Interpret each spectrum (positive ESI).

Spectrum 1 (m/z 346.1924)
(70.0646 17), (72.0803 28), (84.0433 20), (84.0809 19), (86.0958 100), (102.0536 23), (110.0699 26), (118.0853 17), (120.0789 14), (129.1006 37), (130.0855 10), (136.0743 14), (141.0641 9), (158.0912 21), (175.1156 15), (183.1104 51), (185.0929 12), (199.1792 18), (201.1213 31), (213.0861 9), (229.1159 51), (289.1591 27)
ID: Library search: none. No confident formula. Low-mass fragments fit 118.0853 C5H12NO2+, 102.0536 C4H8NO2+, 86.0958 C5H12N+, 84.0809 C5H10N+, 72.0803 C4H10N+, 70.0646 C4H8N+. Possible markers: 86.0958 (leucine or isoleucine immonium), 84.0809 (lysine or pipecolate immonium), 70.0646 (proline immonium). Retention 171 s.

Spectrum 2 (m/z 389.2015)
(84.0442 80) "C4H6NO+", (84.0813 17) "C5H10N+", (86.0954 57) "C5H12N+", (102.0547 49) "C4H8NO2+", (129.0655 100) "C5H9N2O2+", (129.1008 19) "C6H13N2O+", (130.0861 18) "C6H12NO2+", (132.1011 51) "C6H14NO2+", (136.0742 14), (147.0741 27), (167.0804 57) "C8H11N2O2+", (195.0761 28) "C9H11N2O3+", (197.1273 70) "C10H17N2O2+", (212.1013 78) "C9H14N3O3+", (213.0861 24) "C9H13N2O4+", (215.1388 24) "C10H19N2O3+", (230.1136 21) "C9H16N3O4+", (240.0959 35) "C10H14N3O4+", (241.0859 15), (242.1476 24) "C11H20N3O3+", (243.1325 60) "C11H19N2O4+", (258.1073 24) "C10H16N3O5+"
ID: [M+H]+ of C16H28N4O7; a weak lead is Glu-Gln-Leu, CC(C)CC(NC(=O)C(CCC(N)=O)NC(=O)C(N)CCC(=O)O)C(=O)O or something close to it. Retention 154 s.
Possible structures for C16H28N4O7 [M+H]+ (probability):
0.16 Glu-Gln-Leu, CC(C)CC(NC(=O)C(CCC(N)=O)NC(=O)C(N)CCC(=O)O)C(=O)O
0.06 Glu-Gln-Ile, CCC(C)C(NC(=O)C(CCC(N)=O)NC(=O)C(N)CCC(=O)O)C(=O)O
0.03 Gln-Glu-Leu, CC(C)CC(NC(=O)C(CCC(=O)O)NC(=O)C(N)CCC(N)=O)C(=O)O
0.75 none of these

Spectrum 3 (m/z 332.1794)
(72.0805 10) "C4H10N+", (84.0441 32) "C4H6NO+", (84.0801 7) "C5H10N+", (86.0962 43) "C5H12N+", (102.0542 100) "C4H8NO2+", (110.0699 25) "C5H8N3+", (120.0801 13), (127.0860 8) "C6H11N2O+", (128.0692 8) "C6H10NO2+", (130.0850 51) "C6H12NO2+", (132.1008 43) "C6H14NO2+", (136.0744 8) "C8H10NO+", (142.0855 10) "C7H12NO2+", (155.0802 33) "C7H11N2O2+", (157.0970 7) "C7H13N2O2+", (173.0908 83) "C7H13N2O3+", (175.1105 16) "C12H15O+", (185.1637 10) "C10H21N2O+", (187.1062 15) "C8H15N2O3+", (197.1266 26) "C10H17N2O2+", (201.0850 12) "C8H13N2O4+", (243.1329 29) "C11H19N2O4+ (C3H7NO2 lost)"
ID: Likely formula C14H25N3O6 ([M+H]+, ion C14H26N3O6+). Retention 160 s.

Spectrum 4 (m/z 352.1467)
(72.0803 11) "C4H10N+", (84.0440 11) "C4H6NO+", (86.0956 9) "C5H12N+", (102.0539 22) "C4H8NO2+", (105.0327 8) "C7H5O+", (110.0693 14), (120.0796 100), (121.0824 8), (129.1010 9) "C6H13N2O+", (130.0852 11) "C6H12NO2+", (136.0736 19), (141.0644 37) "C6H9N2O2+", (143.1166 22) "C7H15N2O+", (147.1110 9) "C6H15N2O2+", (156.0762 10) "C6H10N3O2+", (157.0959 10) "C7H13N2O2+", (159.0751 40) "C6H11N2O3+", (166.0842 53), (175.0844 9), (182.0791 15) "C9H12NO3+", (200.0693 8) "C12H10NO2+", (235.1069 12) "C12H15N2O3+"
ID: Likely formula C16H21N3O6 ([M+H]+, ion C16H22N3O6+). Retention 168 s.
Possible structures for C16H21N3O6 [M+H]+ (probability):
0.10 Gly-Glu-Phe, NCC(=O)NC(CCC(=O)O)C(=O)NC(Cc1ccccc1)C(=O)O
0.04 Glu-Gly-Phe, NC(CCC(=O)O)C(=O)NCC(=O)NC(Cc1ccccc1)C(=O)O
0.86 none of these

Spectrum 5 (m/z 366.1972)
(70.0649 13) "C4H8N+", (72.0809 19) "C4H10N+", (84.0433 52) "C4H6NO+", (84.0801 38) "C5H10N+", (86.0955 53) "C5H12N+", (102.0546 32) "C4H8NO2+", (110.0702 53) "C5H8N3+", (120.0793 100), (129.1004 41) "C6H13N2O+", (130.0849 56) "C6H12NO2+", (136.0743 69) "C8H10NO+", (147.1113 57) "C6H15N2O2+", (167.0793 24), (187.1048 19), (195.0726 16), (197.1250 16), (201.1214 16) "C9H17N2O3+", (212.0996 34), (215.1365 14) "C10H19N2O3+", (217.1328 13) "C13H17N2O+", (240.0954 22) "C10H14N3O4+", (246.1786 14) "C11H24N3O3+"
ID: Likely formula C18H27N3O5 ([M+H]+, ion C18H28N3O5+). Retention 171 s.

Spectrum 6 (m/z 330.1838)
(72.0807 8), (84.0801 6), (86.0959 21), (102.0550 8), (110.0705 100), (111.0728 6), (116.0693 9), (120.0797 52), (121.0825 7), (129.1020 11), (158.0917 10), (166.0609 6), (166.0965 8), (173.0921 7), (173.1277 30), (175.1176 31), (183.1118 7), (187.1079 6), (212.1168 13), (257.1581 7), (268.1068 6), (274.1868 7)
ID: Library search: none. No confident formula. Low-mass fragments fit 116.0693 C5H10NO2+, 102.0550 C4H8NO2+, 86.0959 C5H12N+, 84.0801 C5H10N+, 72.0807 C4H10N+. Possible markers: 86.0959 (leucine or isoleucine immonium). Retention 156 s.

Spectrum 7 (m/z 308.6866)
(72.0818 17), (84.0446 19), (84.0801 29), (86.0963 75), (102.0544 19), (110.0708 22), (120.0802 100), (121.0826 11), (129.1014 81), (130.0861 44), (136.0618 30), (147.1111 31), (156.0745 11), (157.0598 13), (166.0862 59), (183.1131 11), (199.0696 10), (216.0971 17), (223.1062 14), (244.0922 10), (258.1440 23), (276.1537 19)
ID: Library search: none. No confident formula. Low-mass fragments fit 102.0544 C4H8NO2+, 86.0963 C5H12N+, 84.0801 C5H10N+, 84.0446 C4H6NO+, 72.0818 C4H10N+. Possible markers: 86.0963 (leucine or isoleucine immonium), 84.0801 (lysine or pipecolate immonium), 84.0446 (glutamate or glutamine fragment). Retention 153 s.

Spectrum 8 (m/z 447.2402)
(72.0797 25) "C4H10N+", (84.0439 17) "C4H6NO+", (86.0951 66) "C5H12N+", (102.0536 19), (110.0698 19) "C5H8N3+", (120.0799 28), (129.1016 22) "C6H13N2O+", (136.0735 15), (147.0751 23) "C5H11N2O3+", (147.1114 15) "C6H15N2O2+", (159.0792 15) "C11H11O+", (159.0869 17) "C5H11N4O2+", (159.1106 18), (173.1263 24), (187.1049 19), (197.1261 24), (201.1207 100), (215.1365 41) "C10H19N2O3+", (217.0798 18), (219.1318 21) "C9H19N2O4+", (229.1162 71), (243.1322 26) "C11H19N2O4+"
ID: Likely formula C19H34N4O8 ([M+H]+, ion C19H35N4O8+). Likely class: Polypeptides. Retention 171 s.
Possible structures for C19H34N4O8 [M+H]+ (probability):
0.12 CC(C)CC(NC(=O)C(CCC(=O)O)NC(=O)C(N)C(C)C)C(=O)NC(CO)C(=O)O (in silico)
0.05 CCC(C)C(NC(=O)C(CCC(=O)O)NC(=O)C(N)C(C)C)C(=O)NC(CO)C(=O)O (in silico)
0.83 none of these

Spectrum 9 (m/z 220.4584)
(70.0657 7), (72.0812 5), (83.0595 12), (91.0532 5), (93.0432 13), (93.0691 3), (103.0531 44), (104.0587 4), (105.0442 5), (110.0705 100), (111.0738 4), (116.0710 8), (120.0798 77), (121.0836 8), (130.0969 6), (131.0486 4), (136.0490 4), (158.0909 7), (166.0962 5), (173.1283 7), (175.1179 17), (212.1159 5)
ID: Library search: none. No confident formula. Retention 157 s.

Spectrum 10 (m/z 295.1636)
(69.0700 5) "C5H9+", (70.0651 4) "C4H8N+", (72.0814 3), (84.0800 18) "C5H10N+", (86.0960 100) "C5H12N+", (87.0990 4), (102.0550 4) "C4H8NO2+", (110.0697 9), (119.0475 6) "C8H7O+", (120.0794 14), (123.0424 11) "C7H7O2+", (126.0538 7) "C6H8NO2+", (129.1017 7) "C6H13N2O+", (130.0860 15) "C6H12NO2+", (136.0747 36) "C8H10NO+", (147.0438 7) "C9H7O2+", (147.1119 4) "C6H15N2O2+", (156.0749 3), (165.0535 20) "C9H9O3+", (166.0582 4), (175.1202 3), (182.0798 10) "C9H12NO3+"
ID: [M+H]+ of C15H22N2O4; a weak lead is H-Leu-Tyr-OH, CC(C)CC(N)C(=O)NC(Cc1ccc(O)cc1)C(=O)O or something close to it. Likely class: Carboxylic acids and derivatives. Retention 160 s.
Possible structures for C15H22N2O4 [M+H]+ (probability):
0.55 H-Leu-Tyr-OH, CC(C)CC(N)C(=O)NC(Cc1ccc(O)cc1)C(=O)O
0.09 Ile-Tyr, CCC(C)C(N)C(=O)NC(Cc1ccc(O)cc1)C(=O)O
0.36 none of these

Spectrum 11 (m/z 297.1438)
(84.0438 23) "C4H6NO+", (84.0806 25) "C5H10N+", (86.0959 6) "C5H12N+", (110.0699 18), (120.0797 100), (121.0831 8), (126.0543 45) "C6H8NO2+", (129.1002 8), (130.0849 20) "C6H12NO2+", (136.0609 14) "C4H10NO4+", (150.0752 6) "C5H12NO4+", (156.0757 6), (162.0525 6), (166.0850 27) "C9H12NO2+", (167.0897 7), (186.0884 6), (192.0996 17), (194.1173 6) "C11H16NO2+", (210.1097 12), (254.0631 7), (255.1345 11) "C12H19N2O4+ (C2H2O lost)", (297.1423 57) "C14H21N2O5+ (precursor)"
ID: Likely formula C14H20N2O5 ([M+H]+, ion C14H21N2O5+). Likely class: Carboxylic acids and derivatives. A better scan would help confirm this. Retention 153 s.
Possible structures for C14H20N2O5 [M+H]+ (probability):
0.06 CC(=O)NC(CCCCn1cc(O)c(=O)cc1C)C(=O)O (in silico)
0.04 CC(=O)NC(CCCCn1ccc(=O)c(O)c1C)C(=O)O (in silico)
0.03 CC(=O)NC(CCCCNCC(=O)c1ccco1)C(=O)O (in silico)
0.87 none of these

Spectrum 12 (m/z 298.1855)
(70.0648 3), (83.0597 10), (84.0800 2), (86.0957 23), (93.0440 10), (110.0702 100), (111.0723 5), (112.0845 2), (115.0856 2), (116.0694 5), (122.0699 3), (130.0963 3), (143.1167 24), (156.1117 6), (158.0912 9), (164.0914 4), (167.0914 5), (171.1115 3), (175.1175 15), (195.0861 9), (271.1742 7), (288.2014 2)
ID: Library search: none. No confident formula. Low-mass fragments fit 86.0957 C5H12N+. Possible markers: 86.0957 (leucine or isoleucine immonium). Retention 163 s.

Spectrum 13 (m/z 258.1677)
(70.0655 22) "C4H8N+", (72.0810 16) "C4H10N+", (83.0602 13), (84.0436 60) "C4H6NO+", (84.0797 9) "C5H10N+", (86.0962 66) "C5H12N+", (101.0707 8), (110.0701 14), (110.0954 10) "C7H12N+", (112.0865 17), (115.0848 10), (116.0705 35) "C5H10NO2+", (129.0645 9), (130.0961 17), (138.0903 44) "C8H12NO+", (142.0967 9), (155.1175 24), (158.0913 40), (175.1189 87), (182.1288 33), (183.1123 100), (200.1388 16)
ID: Tentative composition C13H24NO4+. This spectrum alone may not be enough to confirm it. Retention 155 s.
Possible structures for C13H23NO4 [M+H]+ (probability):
0.22 4-oxo-4-(2,2,6,6-tetramethylpiperidin-4-yl)oxybutanoic acid, CC1(C)CC(OC(=O)CCC(=O)O)CC(C)(C)N1
0.78 none of these

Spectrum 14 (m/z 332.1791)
(72.0805 8) "C4H10N+", (74.0599 12) "C3H8NO+", (84.0438 30) "C4H6NO+", (84.0803 9) "C5H10N+", (86.0957 58) "C5H12N+", (102.0540 100) "C4H8NO2+", (110.0688 15), (112.0743 12) "C6H10NO+", (120.0801 9), (129.1012 15) "C6H13N2O+", (130.0848 74) "C6H12NO2+", (132.1010 44) "C6H14NO2+", (136.0753 9) "C8H10NO+", (155.0804 32) "C7H11N2O2+", (157.0957 12) "C7H13N2O2+", (173.0908 83) "C7H13N2O3+", (175.1068 24) "C7H15N2O3+", (187.1428 8) "C9H19N2O2+", (197.1270 33) "C10H17N2O2+", (201.0860 12) "C8H13N2O4+", (233.1471 11) "C10H21N2O4+ (C4H5NO2 lost)", (243.1315 25) "C11H19N2O4+ (C3H7NO2 lost)"
ID: Likely formula C14H25N3O6 ([M+H]+, ion C14H26N3O6+). A better scan would help confirm this. Retention 161 s.

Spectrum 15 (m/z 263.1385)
(70.0653 100) "C4H8N+", (84.0427 7) "C4H6NO+", (84.0808 26) "C5H10N+", (86.0960 32) "C5H12N+", (91.0536 8) "C7H7+", (103.0537 15) "C8H7+", (107.0506 4), (110.0696 23), (119.0489 5) "C8H7O+", (120.0797 59), (121.0826 4), (129.1005 8) "C6H13N2O+", (130.0613 4), (130.0876 7) "C6H12NO2+", (131.0875 5), (136.0769 6) "C8H10NO+", (147.1105 10), (156.0763 10), (159.0894 4), (166.0872 5) "C9H12NO2+ (C5H7NO lost)", (175.0888 5), (263.1401 7) "C14H19N2O3+ (precursor)"
ID: Tentative composition C14H19N2O3+. Likely class: Carboxylic acids and derivatives. Retention 162 s.
Possible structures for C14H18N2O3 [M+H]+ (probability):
0.36 Prolylyphenylalanine, O=C(O)C(Cc1ccccc1)NC(=O)C1CCCN1
0.64 none of these

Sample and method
Organism: Mus musculus
MS platform: maXis
Preparation in this study: C18 reversed-phase UHPLC, Bruker maXis Impact QTOF, positive polarity LC-MS/MS.
Method: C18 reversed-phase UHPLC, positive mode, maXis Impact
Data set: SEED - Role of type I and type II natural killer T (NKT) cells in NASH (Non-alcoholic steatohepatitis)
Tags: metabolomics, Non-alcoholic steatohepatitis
